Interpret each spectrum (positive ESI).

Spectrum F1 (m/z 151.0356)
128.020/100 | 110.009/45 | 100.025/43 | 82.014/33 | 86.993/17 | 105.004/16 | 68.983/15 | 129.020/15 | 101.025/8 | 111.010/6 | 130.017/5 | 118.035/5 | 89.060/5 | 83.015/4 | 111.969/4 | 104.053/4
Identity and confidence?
Likely magnesium adduct ion: MgC5H7N2O2+. Retention time: 0.1 min.

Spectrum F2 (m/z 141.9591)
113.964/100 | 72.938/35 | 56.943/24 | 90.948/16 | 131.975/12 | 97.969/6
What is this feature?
Reads as inorganic or metal-containing ion. Retention time: 1.1 min.

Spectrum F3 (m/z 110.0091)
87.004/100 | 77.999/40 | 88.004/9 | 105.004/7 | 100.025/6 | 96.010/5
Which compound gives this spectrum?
Likely magnesium adduct ion: MgC3H4NO2+. Retention time: 0.1 min.

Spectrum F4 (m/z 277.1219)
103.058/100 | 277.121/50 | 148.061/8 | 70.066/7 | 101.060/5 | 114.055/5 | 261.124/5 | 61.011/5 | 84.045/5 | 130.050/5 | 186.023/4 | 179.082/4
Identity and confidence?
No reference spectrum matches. Tentative formulas, best first: C11H21N2O4S+ (score 0.88, explains 84%). The first would be C11H20N2O4S as [M+H]+. Under C11H21N2O4S+: fragments: 179.082 C9H11N2O2+, 148.061 C5H10NO4+, 130.050 C5H8NO3+, 114.055 C5H8NO2+, 103.058 C5H11S+, 101.060 C5H9O2+, 84.045 C4H6NO+, 70.066 C4H8N+, 61.011 C2H5S+. Retention time: 1.1 min.

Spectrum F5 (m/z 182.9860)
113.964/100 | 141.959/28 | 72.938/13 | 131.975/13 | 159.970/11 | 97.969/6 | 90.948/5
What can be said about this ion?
Reads as inorganic or metal-containing ion. Retention time: 0.9 min.

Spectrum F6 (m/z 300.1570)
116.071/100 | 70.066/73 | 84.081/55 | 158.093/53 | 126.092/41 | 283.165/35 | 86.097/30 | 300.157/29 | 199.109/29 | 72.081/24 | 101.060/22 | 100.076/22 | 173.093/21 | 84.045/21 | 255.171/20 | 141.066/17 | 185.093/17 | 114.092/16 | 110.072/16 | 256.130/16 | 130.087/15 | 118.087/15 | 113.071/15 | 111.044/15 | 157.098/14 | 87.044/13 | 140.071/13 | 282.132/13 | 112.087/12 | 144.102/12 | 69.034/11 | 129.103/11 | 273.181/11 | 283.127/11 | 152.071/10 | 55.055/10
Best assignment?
Ion C13H22N3O5+, likely [M+H]+ of C13H21N3O5; structure open. This scan alone may not settle the call. Retention time: 0.4 min.
Peak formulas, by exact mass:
  300.157 precursor
  256.130 C11H18N3O4+ (loss of C2H4O)
  199.109 C9H15N2O3+ (loss of C4H7NO2)
  185.093 C8H13N2O3+ (loss of C5H9NO2)
  173.093 C7H13N2O3+ (loss of C6H9NO2)
  158.093 C6H12N3O2+ (loss of C7H10O3)
  157.098 C7H13N2O2+ (loss of C6H9NO3)
  152.071 C8H10NO2+ (loss of C5H12N2O3)
  144.102 C7H14NO2+ (loss of C6H8N2O3)
  141.066 C6H9N2O2+ (loss of C7H13NO3)
  140.071 C7H10NO2+ (loss of C6H12N2O3)
  130.087 C6H12NO2+ (loss of C7H10N2O3)
  129.103 C6H13N2O+ (loss of C7H9NO4)
  126.092 C7H12NO+ (loss of C6H10N2O4)
  118.087 C5H12NO2+ (loss of C8H10N2O3)
  116.071 C5H10NO2+ (loss of C8H12N2O3)
  114.092 C6H12NO+ (loss of C7H10N2O4)
  113.071 C5H9N2O+ (loss of C8H13NO4)
  112.087 C5H10N3+ (loss of C8H12O5)
  111.044 C6H7O2+ (loss of C7H15N3O3)
  110.072 C5H8N3+ (loss of C8H14O5)
  101.060 C5H9O2+ (loss of C8H13N3O3)
  100.076 C5H10NO+
  87.044 C4H7O2+
  86.097 C5H12N+
  84.081 C5H10N+
  84.045 C4H6NO+
  72.081 C4H10N+
  70.066 C4H8N+
  69.034 C4H5O+
  55.055 C4H7+

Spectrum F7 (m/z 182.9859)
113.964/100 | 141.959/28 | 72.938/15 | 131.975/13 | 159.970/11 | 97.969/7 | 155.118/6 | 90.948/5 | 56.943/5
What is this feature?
Reads as inorganic or metal-containing ion. Retention time: 1.1 min.

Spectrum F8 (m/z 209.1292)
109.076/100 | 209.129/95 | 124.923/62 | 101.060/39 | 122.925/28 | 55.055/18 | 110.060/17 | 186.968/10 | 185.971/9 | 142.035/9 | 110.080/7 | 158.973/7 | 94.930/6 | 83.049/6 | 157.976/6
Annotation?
Best ion formula, uncertain: C11H17N2O2+. Retention time: 0.2 min.
Peak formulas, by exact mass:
  209.129 precursor
  110.060 C6H8NO+ (loss of C5H9NO)
  109.076 C6H9N2+ (loss of C5H8O2)
  101.060 C5H9O2+ (loss of C6H8N2)
  83.049 C5H7O+ (loss of C6H10N2O)
  55.055 C4H7+ (loss of C7H10N2O2)

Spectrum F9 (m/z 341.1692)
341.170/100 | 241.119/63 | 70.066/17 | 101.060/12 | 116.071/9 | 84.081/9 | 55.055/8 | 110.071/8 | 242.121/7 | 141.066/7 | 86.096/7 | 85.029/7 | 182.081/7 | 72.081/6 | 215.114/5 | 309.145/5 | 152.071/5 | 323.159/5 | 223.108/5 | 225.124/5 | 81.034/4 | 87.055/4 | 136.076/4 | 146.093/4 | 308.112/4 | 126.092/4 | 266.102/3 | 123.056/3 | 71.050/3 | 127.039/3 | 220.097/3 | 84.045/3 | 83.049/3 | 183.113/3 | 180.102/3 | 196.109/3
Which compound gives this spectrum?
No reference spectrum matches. No confident formula. By mass alone: 152.071 C8H10NO2+, 146.093 C5H12N3O2+, 141.066 C6H9N2O2+, 136.076 C8H10NO+, 127.039 C6H7O3+, 126.092 C7H12NO+, 123.056 C6H7N2O+, 116.071 C5H10NO2+, 110.071 C5H8N3+, 101.060 C5H9O2+, 87.055 C3H7N2O+, 86.096 C5H12N+, 85.029 C4H5O2+, 84.081 C5H10N+, 81.034 C5H5O+, 72.081 C4H10N+, 71.050 C4H7O+, 70.066 C4H8N+, 55.055 C4H7+. Often a marker: 70.066 (proline immonium); isomers are possible. Retention time: 1.1 min.

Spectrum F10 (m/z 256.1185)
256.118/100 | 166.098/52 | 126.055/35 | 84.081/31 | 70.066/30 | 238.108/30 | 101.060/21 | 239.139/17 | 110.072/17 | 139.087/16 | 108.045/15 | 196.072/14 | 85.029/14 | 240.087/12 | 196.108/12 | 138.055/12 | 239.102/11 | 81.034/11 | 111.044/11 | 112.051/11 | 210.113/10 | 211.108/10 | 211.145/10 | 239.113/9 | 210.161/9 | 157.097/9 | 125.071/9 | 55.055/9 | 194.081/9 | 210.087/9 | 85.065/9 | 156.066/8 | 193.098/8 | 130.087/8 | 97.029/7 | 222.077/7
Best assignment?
Composition C12H18NO5+; not identified further. Another ion of the same compound would help confirm this. Retention time: 0.4 min.
Peak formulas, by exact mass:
  256.118 precursor
  240.087 C11H14NO5+ (loss of CH4)
  238.108 C12H16NO4+ (loss of H2O)
  222.077 C11H12NO4+ (loss of CH6O)
  210.113 C11H16NO3+ (loss of CH2O2)
  194.081 C10H12NO3+ (loss of C2H6O2)
  156.066 C7H10NO3+ (loss of C5H8O2)
  138.055 C7H8NO2+ (loss of C5H10O3)
  130.087 C6H12NO2+ (loss of C6H6O3)
  126.055 C6H8NO2+ (loss of C6H10O3)
  111.044 C6H7O2+ (loss of C6H11NO3)
  108.045 C6H6NO+ (loss of C6H12O4)
  101.060 C5H9O2+ (loss of C7H9NO3)
  97.029 C5H5O2+ (loss of C7H13NO3)
  85.065 C5H9O+ (loss of C7H9NO4)
  85.029 C4H5O2+ (loss of C8H13NO3)
  84.081 C5H10N+ (loss of C7H8O5)
  81.034 C5H5O+ (loss of C7H13NO4)
  70.066 C4H8N+ (loss of C8H10O5)
  55.055 C4H7+

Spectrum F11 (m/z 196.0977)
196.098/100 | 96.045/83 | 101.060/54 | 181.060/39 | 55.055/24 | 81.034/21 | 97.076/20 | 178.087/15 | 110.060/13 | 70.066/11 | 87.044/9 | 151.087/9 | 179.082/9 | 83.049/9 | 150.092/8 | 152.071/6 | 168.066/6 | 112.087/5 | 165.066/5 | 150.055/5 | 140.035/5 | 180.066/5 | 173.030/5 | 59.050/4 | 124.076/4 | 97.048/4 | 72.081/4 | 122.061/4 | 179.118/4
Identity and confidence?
Ion C10H14NO3+, likely [M+H]+ of C10H13NO3; structure open. Retention time: 0.5 min.
Peak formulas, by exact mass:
  196.098 precursor
  180.066 C9H10NO3+ (loss of CH4)
  178.087 C10H12NO2+ (loss of H2O)
  168.066 C8H10NO3+ (loss of C2H4)
  152.071 C8H10NO2+ (loss of C2H4O)
  150.092 C9H12NO+ (loss of CH2O2)
  150.055 C8H8NO2+ (loss of C2H6O)
  140.035 C6H6NO3+ (loss of C4H8)
  124.076 C7H10NO+ (loss of C3H4O2)
  122.061 C7H8NO+ (loss of C3H6O2)
  110.060 C6H8NO+ (loss of C4H6O2)
  101.060 C5H9O2+ (loss of C5H5NO)
  96.045 C5H6NO+ (loss of C5H8O2)
  87.044 C4H7O2+ (loss of C6H7NO)
  83.049 C5H7O+ (loss of C5H7NO2)
  81.034 C5H5O+ (loss of C5H9NO2)
  72.081 C4H10N+ (loss of C6H4O3)
  70.066 C4H8N+ (loss of C6H6O3)
  59.050 C3H7O+ (loss of C7H7NO2)
  55.055 C4H7+ (loss of C6H7NO3)

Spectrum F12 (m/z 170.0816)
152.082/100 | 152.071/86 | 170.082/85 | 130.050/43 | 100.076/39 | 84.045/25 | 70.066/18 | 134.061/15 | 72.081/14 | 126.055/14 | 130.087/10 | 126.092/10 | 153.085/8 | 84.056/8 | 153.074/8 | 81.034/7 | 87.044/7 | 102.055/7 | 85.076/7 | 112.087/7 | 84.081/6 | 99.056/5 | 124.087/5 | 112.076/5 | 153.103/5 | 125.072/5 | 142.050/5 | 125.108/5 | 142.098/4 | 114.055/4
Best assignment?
Composition C8H12NO3+; not identified further. Retention time: 0.3 min.
Peak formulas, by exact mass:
  170.082 precursor
  152.071 C8H10NO2+ (loss of H2O)
  142.050 C6H8NO3+ (loss of C2H4)
  134.061 C8H8NO+ (loss of 2 H2O)
  130.050 C5H8NO3+ (loss of C3H4)
  126.092 C7H12NO+ (loss of CO2)
  126.055 C6H8NO2+ (loss of C2H4O)
  114.055 C5H8NO2+ (loss of C3H4O)
  112.076 C6H10NO+ (loss of C2H2O2)
  102.055 C4H8NO2+ (loss of C4H4O)
  100.076 C5H10NO+ (loss of C3H2O2)
  87.044 C4H7O2+ (loss of C4H5NO)
  84.081 C5H10N+ (loss of C3H2O3)
  84.045 C4H6NO+ (loss of C4H6O2)
  81.034 C5H5O+ (loss of C3H7NO2)
  72.081 C4H10N+ (loss of C4H2O3)
  70.066 C4H8N+ (loss of C4H4O3)

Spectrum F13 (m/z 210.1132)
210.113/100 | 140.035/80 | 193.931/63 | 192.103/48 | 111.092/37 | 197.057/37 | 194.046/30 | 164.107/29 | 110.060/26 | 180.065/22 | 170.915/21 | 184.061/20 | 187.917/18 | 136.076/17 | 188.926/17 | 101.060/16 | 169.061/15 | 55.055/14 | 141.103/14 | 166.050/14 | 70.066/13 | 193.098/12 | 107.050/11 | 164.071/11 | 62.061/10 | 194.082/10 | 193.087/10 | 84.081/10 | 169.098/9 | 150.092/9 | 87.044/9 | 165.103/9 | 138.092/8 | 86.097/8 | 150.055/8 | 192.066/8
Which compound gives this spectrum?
Best ion formula, uncertain: C11H16NO3+. Retention time: 1.2 min.
Structure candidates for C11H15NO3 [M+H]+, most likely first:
  CC(C)CCOC(=O)c1cccnc1O (in silico), p=0.12
  CCC(C)COC(=O)c1cccnc1O (in silico), p=0.04
  something else, p=0.84
Peak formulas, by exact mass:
  210.113 precursor
  194.082 C10H12NO3+ (loss of CH4)
  193.087 C11H13O3+ (loss of NH3)
  192.103 C11H14NO2+ (loss of H2O)
  166.050 C8H8NO3+ (loss of C3H8)
  164.107 C10H14NO+ (loss of CH2O2)
  164.071 C9H10NO2+ (loss of C2H6O)
  150.092 C9H12NO+ (loss of C2H4O2)
  150.055 C8H8NO2+ (loss of C3H8O)
  140.035 C6H6NO3+ (loss of C5H10)
  138.092 C8H12NO+ (loss of C3H4O2)
  136.076 C8H10NO+ (loss of C3H6O2)
  110.060 C6H8NO+ (loss of C5H8O2)
  107.050 C7H7O+ (loss of C4H9NO2)
  101.060 C5H9O2+ (loss of C6H7NO)
  87.044 C4H7O2+ (loss of C7H9NO)
  86.097 C5H12N+ (loss of C6H4O3)
  84.081 C5H10N+ (loss of C6H6O3)
  70.066 C4H8N+ (loss of C7H8O3)
  62.061 C2H8NO+ (loss of C9H8O2)
  55.055 C4H7+ (loss of C7H9NO3)

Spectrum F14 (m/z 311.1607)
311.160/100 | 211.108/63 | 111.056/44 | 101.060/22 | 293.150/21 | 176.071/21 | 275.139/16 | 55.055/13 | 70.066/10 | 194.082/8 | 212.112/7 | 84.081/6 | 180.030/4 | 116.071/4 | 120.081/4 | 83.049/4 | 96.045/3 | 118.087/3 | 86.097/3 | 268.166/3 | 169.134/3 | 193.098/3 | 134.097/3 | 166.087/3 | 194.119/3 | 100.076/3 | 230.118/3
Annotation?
Ion C15H23N2O5+, likely [M+H]+ of C15H22N2O5; structure open. This scan alone may not settle the call. Retention time: 1.3 min.
Peak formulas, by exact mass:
  311.160 precursor
  293.150 C15H21N2O4+ (loss of H2O)
  275.139 C15H19N2O3+ (loss of 2 H2O)
  230.118 C14H16NO2+ (loss of CH7NO3)
  211.108 C10H15N2O3+ (loss of C5H8O2)
  194.119 C11H16NO2+ (loss of C4H7NO3)
  194.082 C10H12NO3+ (loss of C5H11NO2)
  193.098 C10H13N2O2+ (loss of C5H10O3)
  180.030 C8H6NO4+ (loss of C7H17NO)
  176.071 C10H10NO2+ (loss of C5H13NO3)
  169.134 C9H17N2O+ (loss of C6H6O4)
  166.087 C9H12NO2+ (loss of C6H11NO3)
  134.097 C9H12N+ (loss of C6H11NO5)
  120.081 C8H10N+ (loss of C7H13NO5)
  118.087 C5H12NO2+ (loss of C10H11NO3)
  116.071 C5H10NO2+ (loss of C10H13NO3)
  111.056 C5H7N2O+
  101.060 C5H9O2+
  100.076 C5H10NO+
  96.045 C5H6NO+
  86.097 C5H12N+
  84.081 C5H10N+
  83.049 C5H7O+
  70.066 C4H8N+
  55.055 C4H7+

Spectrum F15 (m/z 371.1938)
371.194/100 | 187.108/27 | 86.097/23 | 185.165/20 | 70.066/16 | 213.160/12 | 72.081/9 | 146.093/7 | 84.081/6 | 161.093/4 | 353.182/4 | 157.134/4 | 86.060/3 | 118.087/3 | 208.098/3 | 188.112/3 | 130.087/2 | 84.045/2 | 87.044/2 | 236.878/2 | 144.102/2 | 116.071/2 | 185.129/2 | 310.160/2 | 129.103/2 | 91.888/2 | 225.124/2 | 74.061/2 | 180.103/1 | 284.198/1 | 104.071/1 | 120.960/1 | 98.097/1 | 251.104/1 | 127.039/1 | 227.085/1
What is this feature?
Best ion formula, uncertain: C16H27N4O6+. This spectrum alone may not be enough to confirm it. Retention time: 1.1 min.
Peak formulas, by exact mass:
  371.194 precursor
  353.182 C16H25N4O5+ (loss of H2O)
  284.198 C14H26N3O3+ (loss of C2HNO3)
  251.104 C12H15N2O4+ (loss of C4H12N2O2)
  225.124 C11H17N2O3+ (loss of C5H10N2O3)
  213.160 C11H21N2O2+ (loss of C5H6N2O4)
  208.098 C11H14NO3+ (loss of C5H13N3O3)
  187.108 C8H15N2O3+ (loss of C8H12N2O3)
  185.165 C10H21N2O+ (loss of C6H6N2O5)
  185.129 C9H17N2O2+ (loss of C7H10N2O4)
  180.103 C10H14NO2+ (loss of C6H13N3O4)
  161.093 C6H13N2O3+
  157.134 C8H17N2O+
  146.093 C5H12N3O2+
  144.102 C7H14NO2+
  130.087 C6H12NO2+
  129.103 C6H13N2O+
  127.039 C6H7O3+
  118.087 C5H12NO2+
  116.071 C5H10NO2+
  104.071 C4H10NO2+
  98.097 C6H12N+
  87.044 C4H7O2+
  86.097 C5H12N+
  86.060 C4H8NO+
  84.081 C5H10N+
  84.045 C4H6NO+
  74.061 C3H8NO+
  72.081 C4H10N+
  70.066 C4H8N+

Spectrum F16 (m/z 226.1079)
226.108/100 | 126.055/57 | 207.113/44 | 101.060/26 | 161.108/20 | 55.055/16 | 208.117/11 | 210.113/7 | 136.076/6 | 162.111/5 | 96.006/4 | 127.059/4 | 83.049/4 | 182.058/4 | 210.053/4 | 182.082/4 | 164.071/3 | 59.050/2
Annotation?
Ion C11H16NO4+, likely [M+H]+ of C11H15NO4; structure open. Retention time: 1.0 min.
Structure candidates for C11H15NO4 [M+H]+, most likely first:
  5-(3-hydroxy-2-methyl-4-oxo-1-pyridinyl)pentanoic acid, Cc1c(O)c(=O)ccn1CCCCC(=O)O, p=0.17
  something else, p=0.83
Peak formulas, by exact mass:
  226.108 precursor
  182.082 C9H12NO3+ (loss of C2H4O)
  164.071 C9H10NO2+ (loss of C2H6O2)
  136.076 C8H10NO+ (loss of C3H6O3)
  126.055 C6H8NO2+ (loss of C5H8O2)
  101.060 C5H9O2+ (loss of C6H7NO2)
  83.049 C5H7O+ (loss of C6H9NO3)
  59.050 C3H7O+ (loss of C8H9NO3)
  55.055 C4H7+ (loss of C7H9NO4)

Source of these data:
Organism: Homo sapiens
MS platform: Q Exactive
Preparation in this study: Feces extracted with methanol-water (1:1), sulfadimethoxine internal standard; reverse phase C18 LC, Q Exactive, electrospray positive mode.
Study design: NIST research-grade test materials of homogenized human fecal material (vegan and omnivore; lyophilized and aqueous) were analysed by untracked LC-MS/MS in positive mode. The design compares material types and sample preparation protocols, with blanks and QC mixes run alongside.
Material form: lyophilized
Treatment: vegan diet
Method: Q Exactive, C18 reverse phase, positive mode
Extract: methanol-water (1:1)
Material: feces
Title: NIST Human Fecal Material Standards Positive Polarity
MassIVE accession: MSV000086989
